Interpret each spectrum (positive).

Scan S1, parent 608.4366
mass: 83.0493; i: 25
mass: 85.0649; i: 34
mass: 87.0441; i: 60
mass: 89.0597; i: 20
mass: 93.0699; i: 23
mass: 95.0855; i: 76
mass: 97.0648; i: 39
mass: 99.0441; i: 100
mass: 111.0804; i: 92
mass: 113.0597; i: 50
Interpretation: Ranked ion formulas (unconfirmed): C31H62NO10+, score 0.82. Top candidate: [M+NH4]+ of C31H58O10. If C31H62NO10+: assigned ions: 113.0597 C6H9O2+, 111.0804 C7H11O+, 99.0441 C5H7O2+, 97.0648 C6H9O+, 95.0855 C7H11+, 93.0699 C7H9+, 89.0597 C4H9O2+, 87.0441 C4H7O2+, 85.0649 C5H9O+, 83.0493 C5H7O+. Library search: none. tR 693 s.

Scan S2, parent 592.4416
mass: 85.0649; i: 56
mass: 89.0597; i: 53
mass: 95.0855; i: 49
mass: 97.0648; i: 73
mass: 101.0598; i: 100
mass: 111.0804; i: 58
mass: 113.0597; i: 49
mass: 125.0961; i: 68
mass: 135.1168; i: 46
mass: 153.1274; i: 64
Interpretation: Ranked ion formulas (unconfirmed): C31H62NO9+, score 0.84. Top candidate: [M+NH4]+ of C31H58O9. If C31H62NO9+: peaks explained: 153.1274 C10H17O+, 135.1168 C10H15+, 125.0961 C8H13O+, 113.0597 C6H9O2+, 111.0804 C7H11O+, 101.0598 C5H9O2+, 97.0648 C6H9O+, 95.0855 C7H11+, 85.0649 C5H9O+. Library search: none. tR 698 s.

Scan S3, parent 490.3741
mass: 85.0649; i: 21; ann: C5H9O+
mass: 95.0854; i: 24; ann: C7H11+
mass: 97.0648; i: 22; ann: C6H9O+
mass: 99.0440; i: 35; ann: C5H7O2+
mass: 109.0648; i: 60; ann: C7H9O+
mass: 113.0597; i: 77; ann: C6H9O2+
mass: 153.0908; i: 22; ann: C9H13O2+
mass: 155.0704; i: 31; ann: C8H11O3+
mass: 169.0860; i: 100; ann: C9H13O3+
mass: 213.1121; i: 24; ann: C11H17O4+
Interpretation: Ion formula probably C26H52NO7+. tR 679 s.

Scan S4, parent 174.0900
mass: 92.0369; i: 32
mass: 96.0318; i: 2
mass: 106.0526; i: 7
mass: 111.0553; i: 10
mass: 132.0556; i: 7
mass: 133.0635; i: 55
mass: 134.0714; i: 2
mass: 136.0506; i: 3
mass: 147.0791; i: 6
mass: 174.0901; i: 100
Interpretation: Losses from the precursor: HCN to 147.0791. Low-mass fragments fit 132.0556 C7H6N3+. No confident formula. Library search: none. tR 665 s.

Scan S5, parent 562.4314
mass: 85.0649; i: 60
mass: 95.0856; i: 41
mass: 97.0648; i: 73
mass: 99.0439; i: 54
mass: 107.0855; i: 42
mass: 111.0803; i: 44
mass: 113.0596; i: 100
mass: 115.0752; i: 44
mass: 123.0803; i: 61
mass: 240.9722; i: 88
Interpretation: Low-mass fragments fit 115.0752 C6H11O2+, 113.0596 C6H9O2+, 111.0803 C7H11O+, 107.0855 C8H11+, 99.0439 C5H7O2+, 97.0648 C6H9O+, 95.0856 C7H11+, 85.0649 C5H9O+. No confident formula. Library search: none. tR 686 s.

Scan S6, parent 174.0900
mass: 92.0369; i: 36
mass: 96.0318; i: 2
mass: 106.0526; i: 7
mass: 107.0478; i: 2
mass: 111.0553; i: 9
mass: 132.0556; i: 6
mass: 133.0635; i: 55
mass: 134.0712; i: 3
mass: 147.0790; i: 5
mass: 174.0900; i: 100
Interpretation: Low-mass fragments fit 132.0556 C7H6N3+. No confident formula. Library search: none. tR 671 s.

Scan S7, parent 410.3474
mass: 85.1012; i: 19; ann: C6H13+
mass: 89.0597; i: 100
mass: 109.1011; i: 7; ann: C8H13+
mass: 113.0596; i: 15; ann: C6H9O2+
mass: 133.0859; i: 55
mass: 147.0804; i: 95; ann: C10H11O+
mass: 177.1122; i: 10
mass: 205.1223; i: 73
mass: 239.1489; i: 28; ann: C10H23O6+
mass: 393.3211; i: 19; ann: C21H45O6+ loss of NH3
Interpretation: C21H48NO6+; most likely C21H44O6 as [M+NH4]+. No structure assigned. Class: Organooxygen compounds. tR 646 s.
Ranked candidates for C21H44O6 [M+NH4]+: 2-[2-[2-[2-(2-undecoxyethoxy)ethoxy]ethoxy]ethoxy]ethanol, CCCCCCCCCCCOCCOCCOCCOCCOCCO: 38% | not listed: 62%

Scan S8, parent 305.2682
mass: 85.1012; i: 15; ann: C6H13+
mass: 89.0597; i: 100
mass: 107.0702; i: 6; ann: C4H11O3+
mass: 133.0858; i: 12
mass: 151.0964; i: 43; ann: C6H15O4+
Interpretation: Likely 2-[2-(2-undecoxyethoxy)ethoxy]ethanol, CCCCCCCCCCCOCCOCCOCCO or a close isomer (C17H36O4, [M+H]+). Class: Organooxygen compounds. tR 639 s.
Ranked candidates for C17H36O4 [M+H]+: 2-[2-(2-undecoxyethoxy)ethoxy]ethanol, CCCCCCCCCCCOCCOCCOCCO: 71% | 2-[2-[2-(8-methyldecoxy)ethoxy]ethoxy]ethanol, CCC(C)CCCCCCCOCCOCCOCCO: 3% | not listed: 26%

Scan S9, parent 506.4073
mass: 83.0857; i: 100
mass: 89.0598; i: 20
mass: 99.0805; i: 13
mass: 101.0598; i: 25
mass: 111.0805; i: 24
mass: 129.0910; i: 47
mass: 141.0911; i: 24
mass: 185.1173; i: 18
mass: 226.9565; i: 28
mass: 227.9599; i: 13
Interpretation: Low-mass fragments fit 141.0911 C8H13O2+, 129.0910 C7H13O2+, 111.0805 C7H11O+, 101.0598 C5H9O2+, 99.0805 C6H11O+, 89.0598 C4H9O2+, 83.0857 C6H11+. Often a marker: 89.0598 (polyethylene glycol unit); isomers are possible. No confident formula. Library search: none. tR 681 s.

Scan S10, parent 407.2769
mass: 95.0855; i: 9; ann: C7H11+
mass: 107.0854; i: 6; ann: C8H11+
mass: 109.1011; i: 12; ann: C8H13+
mass: 121.1010; i: 6
mass: 123.0803; i: 6
mass: 123.1167; i: 7
mass: 319.2609; i: 6; ann: C19H36NaO2+ loss of C3H4O3
mass: 347.2567; i: 7
mass: 389.2650; i: 6; ann: C22H38NaO4+ loss of H2O
mass: 407.2760; i: 100; ann: C22H40NaO5+ (precursor)
Interpretation: Ion formula probably C22H40NaO5+. This ion alone may not settle the call. tR 650 s.

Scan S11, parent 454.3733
mass: 85.1012; i: 20; ann: C6H13+
mass: 89.0597; i: 100; ann: C4H9O2+
mass: 97.1011; i: 5; ann: C7H13+
mass: 109.1012; i: 6; ann: C8H13+
mass: 133.0858; i: 51
mass: 149.0234; i: 5
mass: 177.1121; i: 16; ann: C8H17O4+
mass: 243.2317; i: 7; ann: C15H31O2+
mass: 283.1750; i: 16; ann: C12H27O7+
mass: 437.3471; i: 16; ann: C23H49O7+ loss of NH3
Interpretation: [M+NH4]+ of C23H48O7; a weak lead is CCCCCCCCCCCOCCOCCOCCOCCOCCOCCO or something close to it. tR 643 s.
Ranked candidates for C23H48O7 [M+NH4]+: CCCCCCCCCCCOCCOCCOCCOCCOCCOCCO: 65% | not listed: 35%

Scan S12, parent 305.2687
mass: 85.1013; i: 19; ann: C6H13+
mass: 89.0598; i: 100
mass: 95.0855; i: 13; ann: C7H11+
mass: 107.0856; i: 9; ann: C8H11+
mass: 109.1012; i: 13; ann: C8H13+
mass: 121.1013; i: 10
mass: 123.0805; i: 12
mass: 133.0859; i: 16
mass: 137.0961; i: 9
mass: 151.0966; i: 33; ann: C6H15O4+
Interpretation: [M+H]+ of C17H36O4; a weak lead is 2-[2-(2-undecoxyethoxy)ethoxy]ethanol, CCCCCCCCCCCOCCOCCOCCO or something close to it. Class: Organooxygen compounds. tR 658 s.
Ranked candidates for C17H36O4 [M+H]+: 2-[2-(2-undecoxyethoxy)ethoxy]ethanol, CCCCCCCCCCCOCCOCCOCCO: 67% | 2-[2-[2-(8-methyldecoxy)ethoxy]ethoxy]ethanol, CCC(C)CCCCCCCOCCOCCOCCO: 3% | not listed: 30%

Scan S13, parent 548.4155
mass: 89.0597; i: 26
mass: 95.0856; i: 32; ann: C7H11+
mass: 97.0648; i: 43; ann: C6H9O+
mass: 99.0441; i: 35; ann: C5H7O2+
mass: 99.0805; i: 39; ann: C6H11O+
mass: 113.0597; i: 48; ann: C6H9O2+
mass: 123.0802; i: 34
mass: 127.0754; i: 52; ann: C7H11O2+
mass: 226.9566; i: 100
mass: 227.1279; i: 62; ann: C12H19O4+
Interpretation: Ion formula probably C29H58NO8+. This ion alone may not settle the call. tR 673 s.

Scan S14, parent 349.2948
mass: 81.0700; i: 7; ann: C6H9+
mass: 85.1013; i: 18; ann: C6H13+
mass: 89.0598; i: 100
mass: 95.0855; i: 14; ann: C7H11+
mass: 107.0703; i: 7; ann: C4H11O3+
mass: 109.1012; i: 18; ann: C8H13+
mass: 123.1168; i: 10
mass: 133.0859; i: 34
mass: 177.1124; i: 7
mass: 195.1227; i: 23; ann: C8H19O5+
Interpretation: [M+H]+ of C19H40O5; a weak lead is 2-[2-[2-(2-undecoxyethoxy)ethoxy]ethoxy]ethanol, CCCCCCCCCCCOCCOCCOCCOCCO or something close to it. Class: Organooxygen compounds. tR 648 s.
Ranked candidates for C19H40O5 [M+H]+: 2-[2-[2-(2-undecoxyethoxy)ethoxy]ethoxy]ethanol, CCCCCCCCCCCOCCOCCOCCOCCO: 54% | 2-[2-[2-[2-(3-methyldecoxy)ethoxy]ethoxy]ethoxy]ethanol, CCCCCCCC(C)CCOCCOCCOCCOCCO: 5% | not listed: 41%

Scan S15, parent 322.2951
mass: 85.1013; i: 19; ann: C6H13+
mass: 89.0597; i: 100
mass: 97.1011; i: 2
mass: 99.1167; i: 2
mass: 107.0702; i: 7; ann: C4H11O3+
mass: 133.0859; i: 25
mass: 151.0965; i: 73; ann: C6H15O4+
mass: 155.1794; i: 1
mass: 287.2361; i: 2
mass: 305.2691; i: 15; ann: C17H37O4+ loss of NH3
Interpretation: [M+NH4]+ of C17H36O4; a weak lead is 2-[2-(2-undecoxyethoxy)ethoxy]ethanol, CCCCCCCCCCCOCCOCCOCCO or something close to it. Class: Organooxygen compounds. tR 646 s.
Ranked candidates for C17H36O4 [M+NH4]+: 2-[2-(2-undecoxyethoxy)ethoxy]ethanol, CCCCCCCCCCCOCCOCCOCCO: 69% | 2-[2-[2-(9-methyldecoxy)ethoxy]ethoxy]ethanol, CC(C)CCCCCCCCOCCOCCOCCO: 7% | not listed: 24%

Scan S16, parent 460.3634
mass: 99.0440; i: 10; ann: C5H7O2+
mass: 99.0804; i: 97; ann: C6H11O+
mass: 111.0804; i: 11; ann: C7H11O+
mass: 113.0597; i: 53; ann: C6H9O2+
mass: 127.0753; i: 100; ann: C7H11O2+
mass: 226.9564; i: 54
mass: 291.0783; i: 17
mass: 292.0815; i: 22
mass: 348.1442; i: 24
mass: 404.2066; i: 57
Interpretation: C25H50NO6+; most likely C25H46O6 as [M+NH4]+. No structure assigned. A better scan would help confirm this. tR 682 s.

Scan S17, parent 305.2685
mass: 81.0700; i: 4
mass: 85.1013; i: 21; ann: C6H13+
mass: 89.0597; i: 100
mass: 95.0855; i: 4
mass: 97.1012; i: 3
mass: 107.0700; i: 7; ann: C4H11O3+
mass: 121.1011; i: 3
mass: 123.1170; i: 4
mass: 133.0859; i: 15
mass: 151.0965; i: 33; ann: C6H15O4+
Interpretation: Likely 2-[2-(2-undecoxyethoxy)ethoxy]ethanol, CCCCCCCCCCCOCCOCCOCCO or a close isomer (C17H36O4, [M+H]+). Class: Organooxygen compounds. tR 687 s.
Ranked candidates for C17H36O4 [M+H]+: 2-[2-(2-undecoxyethoxy)ethoxy]ethanol, CCCCCCCCCCCOCCOCCOCCO: 71% | 2-[2-[2-(8-methyldecoxy)ethoxy]ethoxy]ethanol, CCC(C)CCCCCCCOCCOCCOCCO: 3% | not listed: 26%

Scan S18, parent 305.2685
mass: 85.1013; i: 18; ann: C6H13+
mass: 89.0597; i: 100
mass: 95.0855; i: 5; ann: C7H11+
mass: 107.0703; i: 6; ann: C4H11O3+
mass: 107.0856; i: 3
mass: 109.1012; i: 6; ann: C8H13+
mass: 121.1011; i: 4
mass: 123.1167; i: 5
mass: 133.0859; i: 15
mass: 151.0965; i: 31; ann: C6H15O4+
Interpretation: Likely 2-[2-(2-undecoxyethoxy)ethoxy]ethanol, CCCCCCCCCCCOCCOCCOCCO or a close isomer (C17H36O4, [M+H]+). Class: Organooxygen compounds. tR 652 s.
Ranked candidates for C17H36O4 [M+H]+: 2-[2-(2-undecoxyethoxy)ethoxy]ethanol, CCCCCCCCCCCOCCOCCOCCO: 70% | 2-[2-[2-(8-methyldecoxy)ethoxy]ethoxy]ethanol, CCC(C)CCCCCCCOCCOCCOCCO: 3% | not listed: 27%

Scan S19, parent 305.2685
mass: 81.0699; i: 3
mass: 85.1013; i: 15; ann: C6H13+
mass: 89.0597; i: 100
mass: 107.0702; i: 6; ann: C4H11O3+
mass: 109.1012; i: 4
mass: 121.1012; i: 3
mass: 123.0804; i: 2
mass: 123.1168; i: 2
mass: 133.0858; i: 18
mass: 151.0966; i: 33; ann: C6H15O4+
Interpretation: Likely 2-[2-(2-undecoxyethoxy)ethoxy]ethanol, CCCCCCCCCCCOCCOCCOCCO or a close isomer (C17H36O4, [M+H]+). Class: Organooxygen compounds. tR 694 s.
Ranked candidates for C17H36O4 [M+H]+: 2-[2-(2-undecoxyethoxy)ethoxy]ethanol, CCCCCCCCCCCOCCOCCOCCO: 71% | 2-[2-[2-(8-methyldecoxy)ethoxy]ethoxy]ethanol, CCC(C)CCCCCCCOCCOCCOCCO: 3% | not listed: 26%

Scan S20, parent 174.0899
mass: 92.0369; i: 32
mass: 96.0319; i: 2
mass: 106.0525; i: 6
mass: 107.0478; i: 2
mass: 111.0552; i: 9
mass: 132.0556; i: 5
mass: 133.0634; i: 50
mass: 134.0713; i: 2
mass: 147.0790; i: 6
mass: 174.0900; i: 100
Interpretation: Losses from the precursor: HCN to 147.0790. Low-mass fragments fit 132.0556 C7H6N3+. No confident formula. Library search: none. tR 695 s.

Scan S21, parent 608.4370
mass: 83.0855; i: 28; ann: C6H11+
mass: 87.0443; i: 43; ann: C4H7O2+
mass: 89.0599; i: 44; ann: C4H9O2+
mass: 95.0856; i: 33; ann: C7H11+
mass: 97.0649; i: 100; ann: C6H9O+
mass: 99.0441; i: 77; ann: C5H7O2+
mass: 101.0598; i: 49; ann: C5H9O2+
mass: 113.0597; i: 60; ann: C6H9O2+
mass: 123.0804; i: 98
mass: 151.0964; i: 37; ann: C6H15O4+
Interpretation: Ion formula probably C31H62NO10+. This ion alone may not settle the call. tR 678 s.

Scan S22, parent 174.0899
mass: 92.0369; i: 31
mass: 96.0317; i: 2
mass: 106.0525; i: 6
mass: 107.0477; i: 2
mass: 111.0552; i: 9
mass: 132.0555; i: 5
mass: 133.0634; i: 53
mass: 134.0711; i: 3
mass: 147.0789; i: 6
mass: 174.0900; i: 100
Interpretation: Losses from the precursor: HCN to 147.0789. Low-mass fragments fit 134.0711 C7H8N3+, 132.0555 C7H6N3+. No confident formula. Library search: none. tR 683 s.

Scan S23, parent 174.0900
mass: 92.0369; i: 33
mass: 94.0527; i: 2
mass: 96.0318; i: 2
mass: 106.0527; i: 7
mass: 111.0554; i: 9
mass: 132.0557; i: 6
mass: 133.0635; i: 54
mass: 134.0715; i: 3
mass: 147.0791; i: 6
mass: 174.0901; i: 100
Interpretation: Losses from the precursor: HCN to 147.0791. Low-mass fragments fit 132.0557 C7H6N3+. No confident formula. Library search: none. tR 677 s.

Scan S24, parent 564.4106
mass: 85.0650; i: 9; ann: C5H9O+
mass: 89.0597; i: 11; ann: C4H9O2+
mass: 95.0854; i: 15; ann: C7H11+
mass: 99.0441; i: 8; ann: C5H7O2+
mass: 109.1013; i: 8; ann: C8H13+
mass: 111.0806; i: 11; ann: C7H11O+
mass: 121.1011; i: 9
mass: 125.0962; i: 9; ann: C8H13O+
mass: 139.1117; i: 13; ann: C9H15O+
mass: 243.1591; i: 100; ann: C13H23O4+
Interpretation: Ion formula probably C29H58NO9+. tR 699 s.

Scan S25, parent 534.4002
mass: 85.0649; i: 36; ann: C5H9O+
mass: 89.0597; i: 43
mass: 95.0856; i: 37; ann: C7H11+
mass: 97.0649; i: 64; ann: C6H9O+
mass: 99.0440; i: 58; ann: C5H7O2+
mass: 101.0597; i: 55; ann: C5H9O2+
mass: 111.0805; i: 100; ann: C7H11O+
mass: 113.0597; i: 81; ann: C6H9O2+
mass: 123.0803; i: 44
mass: 153.0910; i: 40; ann: C9H13O2+
Interpretation: Ion formula probably C28H56NO8+. tR 669 s.

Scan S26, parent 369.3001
mass: 95.0856; i: 41; ann: C7H11+
mass: 109.1012; i: 95; ann: C8H13+
mass: 111.0805; i: 46; ann: C7H11O+
mass: 121.1012; i: 30
mass: 123.1168; i: 26
mass: 137.0961; i: 33
mass: 163.1481; i: 23; ann: C12H19+
mass: 193.1588; i: 35; ann: C13H21O+
mass: 301.2527; i: 22; ann: C21H33O+ loss of CH8O3
mass: 319.2633; i: 100; ann: C21H35O2+ loss of CH6O2
Interpretation: C22H41O4+; most likely C22H40O4 as [M+H]+. No structure assigned. Class: Fatty Acyls. tR 662 s.

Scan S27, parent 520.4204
mass: 83.0856; i: 48; ann: C6H11+
mass: 87.0441; i: 12; ann: C4H7O2+
mass: 89.0598; i: 13
mass: 97.0648; i: 15; ann: C6H9O+
mass: 97.1012; i: 27; ann: C7H13+
mass: 99.0440; i: 15; ann: C5H7O2+
mass: 99.0804; i: 100; ann: C6H11O+
mass: 101.0597; i: 62; ann: C5H9O2+
mass: 109.1012; i: 14; ann: C8H13+
mass: 125.0963; i: 16; ann: C8H13O+
Interpretation: Ion formula probably C28H58NO7+. tR 685 s.

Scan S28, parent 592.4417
mass: 87.0441; i: 12; ann: C4H7O2+
mass: 89.0598; i: 11
mass: 99.0441; i: 13; ann: C5H7O2+
mass: 99.0805; i: 80; ann: C6H11O+
mass: 109.0648; i: 10; ann: C7H9O+
mass: 111.0804; i: 14; ann: C7H11O+
mass: 113.0597; i: 53; ann: C6H9O2+
mass: 127.0754; i: 100; ann: C7H11O2+
mass: 226.9564; i: 61
mass: 349.2947; i: 11; ann: C19H41O5+
Interpretation: Ion formula probably C31H62NO9+. This ion alone may not settle the call. tR 675 s.

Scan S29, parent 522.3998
mass: 79.0544; i: 5; ann: C6H7+
mass: 87.0440; i: 5; ann: C4H7O2+
mass: 89.0597; i: 7
mass: 97.0649; i: 38; ann: C6H9O+
mass: 99.0441; i: 100; ann: C5H7O2+
mass: 101.0598; i: 22; ann: C5H9O2+
mass: 115.0754; i: 12; ann: C6H11O2+
mass: 123.0806; i: 9
mass: 157.0861; i: 16; ann: C8H13O3+
mass: 349.2957; i: 6; ann: C19H41O5+
Interpretation: C27H56NO8+; most likely C27H52O8 as [M+NH4]+. No structure assigned. A better scan would help confirm this. tR 670 s.

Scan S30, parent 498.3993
mass: 85.1012; i: 19; ann: C6H13+
mass: 87.0442; i: 4
mass: 89.0597; i: 100; ann: C4H9O2+
mass: 99.1168; i: 4
mass: 117.0910; i: 5; ann: C6H13O2+
mass: 133.0859; i: 52
mass: 177.1121; i: 14; ann: C8H17O4+
mass: 243.2318; i: 4; ann: C15H31O2+
mass: 327.2011; i: 10; ann: C14H31O8+
mass: 481.3741; i: 8; ann: C25H53O8+ loss of NH3
Interpretation: [M+NH4]+ of C25H52O8; a weak lead is CCCCCCCCCCCOCCOCCOCCOCCOCCOCCOCCO or something close to it. Class: Organooxygen compounds. tR 640 s.
Ranked candidates for C25H52O8 [M+NH4]+: CCCCCCCCCCCOCCOCCOCCOCCOCCOCCOCCO: 56% | not listed: 44%

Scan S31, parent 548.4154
mass: 79.0544; i: 9; ann: C6H7+
mass: 81.0700; i: 8; ann: C6H9+
mass: 89.0598; i: 9
mass: 95.0492; i: 11; ann: C6H7O+
mass: 95.0855; i: 7; ann: C7H11+
mass: 97.0648; i: 40; ann: C6H9O+
mass: 99.0440; i: 18; ann: C5H7O2+
mass: 101.0597; i: 13; ann: C5H9O2+
mass: 111.0804; i: 25; ann: C7H11O+
mass: 113.0597; i: 100; ann: C6H9O2+
Interpretation: Ion formula probably C29H58NO8+. This ion alone may not settle the call. tR 684 s.

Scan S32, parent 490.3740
mass: 85.0649; i: 21; ann: C5H9O+
mass: 97.0649; i: 54; ann: C6H9O+
mass: 99.0441; i: 100; ann: C5H7O2+
mass: 101.0598; i: 16; ann: C5H9O2+
mass: 109.0649; i: 16; ann: C7H9O+
mass: 111.0804; i: 45; ann: C7H11O+
mass: 113.0597; i: 90; ann: C6H9O2+
mass: 123.0805; i: 16
mass: 137.0962; i: 28
mass: 169.0861; i: 17; ann: C9H13O3+
Interpretation: Ion formula probably C26H52NO7+. tR 673 s.

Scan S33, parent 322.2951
mass: 85.1012; i: 19; ann: C6H13+
mass: 89.0597; i: 100
mass: 97.1012; i: 2
mass: 99.1169; i: 2
mass: 107.0702; i: 7; ann: C4H11O3+
mass: 130.0862; i: 2
mass: 133.0859; i: 26
mass: 151.0965; i: 75; ann: C6H15O4+
mass: 243.2328; i: 2
mass: 305.2686; i: 17; ann: C17H37O4+ loss of NH3
Interpretation: [M+NH4]+ of C17H36O4; a weak lead is 2-[2-(2-undecoxyethoxy)ethoxy]ethanol, CCCCCCCCCCCOCCOCCOCCO or something close to it. tR 652 s.
Ranked candidates for C17H36O4 [M+NH4]+: 2-[2-(2-undecoxyethoxy)ethoxy]ethanol, CCCCCCCCCCCOCCOCCOCCO: 69% | 2-[2-[2-(9-methyldecoxy)ethoxy]ethoxy]ethanol, CC(C)CCCCCCCCOCCOCCOCCO: 7% | not listed: 24%

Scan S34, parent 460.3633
mass: 81.0700; i: 21; ann: C6H9+
mass: 93.0700; i: 17; ann: C7H9+
mass: 95.0854; i: 20; ann: C7H11+
mass: 97.0647; i: 35; ann: C6H9O+
mass: 101.0596; i: 21; ann: C5H9O2+
mass: 109.1013; i: 15; ann: C8H13+
mass: 111.0803; i: 20; ann: C7H11O+
mass: 113.0596; i: 100; ann: C6H9O2+
mass: 123.0801; i: 15
mass: 133.1012; i: 16
Interpretation: Ion formula probably C25H50NO6+. tR 693 s.

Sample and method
Source given for the study: environmental samples
Acquired on: Q Exactive
Preparation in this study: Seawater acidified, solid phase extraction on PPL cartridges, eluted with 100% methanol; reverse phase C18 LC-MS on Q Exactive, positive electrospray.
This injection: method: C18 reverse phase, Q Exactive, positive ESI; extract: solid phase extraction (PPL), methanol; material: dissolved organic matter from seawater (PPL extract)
Title: Lab ETNP 2017 and 2018
Tags: DOM, marine metabolomes
Repository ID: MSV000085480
